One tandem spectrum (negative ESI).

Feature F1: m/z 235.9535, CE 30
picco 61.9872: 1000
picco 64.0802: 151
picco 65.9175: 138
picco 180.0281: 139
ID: Reads as inorganic or metal-containing ion. (p = 0.65) The spectrum may be mixed. Retention 314 s.

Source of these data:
Instrument: Thermo Q Exactive HF-X Orbitrap
Preparation in this study: Plasma fractionated by FPLC (Superose 6); lipids extracted with MTBE/methanol/water with SPLASH internal standard; reversed-phase C30 LC-MS, Q Exactive HF-X, polarity switching, 200-1400 m/z.
Run type: pooled QC
Method: reversed phase C30, polarity switching
Sample metadata: chromatography: Reversed phase; Thermo Accucore C30 (150 x 2.1 mm, 2.6 µm); sample source: Plasma VLDL Fraction; sec fraction: QC Pool
Data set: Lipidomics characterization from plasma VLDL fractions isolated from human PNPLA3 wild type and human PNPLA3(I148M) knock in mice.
